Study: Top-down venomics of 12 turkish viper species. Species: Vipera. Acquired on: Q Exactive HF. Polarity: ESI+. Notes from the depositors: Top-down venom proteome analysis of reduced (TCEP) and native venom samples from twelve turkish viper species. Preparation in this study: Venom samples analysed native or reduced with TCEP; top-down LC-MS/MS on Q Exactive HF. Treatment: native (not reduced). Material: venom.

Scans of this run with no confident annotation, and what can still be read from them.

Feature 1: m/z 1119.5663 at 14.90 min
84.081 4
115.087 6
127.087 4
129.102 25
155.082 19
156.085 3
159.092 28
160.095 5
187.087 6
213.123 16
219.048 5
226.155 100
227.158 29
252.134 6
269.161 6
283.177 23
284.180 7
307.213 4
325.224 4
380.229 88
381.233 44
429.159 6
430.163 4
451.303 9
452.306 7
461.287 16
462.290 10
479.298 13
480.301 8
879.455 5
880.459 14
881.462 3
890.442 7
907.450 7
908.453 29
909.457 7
Fragments with one fitting formula: 159.092 C10H11N2+, 155.082 C7H11N2O2+, 129.102 C6H13N2O+, 115.087 C5H11N2O+. Possible markers: 159.092 (tryptophan immonium). No formula scored well. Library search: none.

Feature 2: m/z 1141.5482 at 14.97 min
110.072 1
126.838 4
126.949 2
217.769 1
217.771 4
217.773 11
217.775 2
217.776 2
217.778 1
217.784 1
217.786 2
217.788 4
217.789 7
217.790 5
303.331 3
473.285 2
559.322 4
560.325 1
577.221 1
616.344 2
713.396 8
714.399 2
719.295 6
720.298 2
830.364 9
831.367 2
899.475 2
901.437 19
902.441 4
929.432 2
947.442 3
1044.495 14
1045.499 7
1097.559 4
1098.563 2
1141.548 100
Precursor loses CO2 to 1097.559. Fragments with one fitting formula: 110.072 C5H8N3+. No formula scored well. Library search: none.

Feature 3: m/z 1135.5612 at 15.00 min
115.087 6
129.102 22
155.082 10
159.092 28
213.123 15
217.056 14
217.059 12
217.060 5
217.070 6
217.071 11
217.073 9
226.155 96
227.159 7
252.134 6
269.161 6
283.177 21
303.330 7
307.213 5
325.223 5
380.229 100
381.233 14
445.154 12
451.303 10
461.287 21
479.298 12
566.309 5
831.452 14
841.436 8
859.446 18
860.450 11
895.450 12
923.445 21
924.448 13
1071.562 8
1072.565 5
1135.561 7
Fragments with one fitting formula: 159.092 C10H11N2+, 155.082 C7H11N2O2+, 129.102 C6H13N2O+, 115.087 C5H11N2O+. Possible markers: 159.092 (tryptophan immonium). No formula scored well. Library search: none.
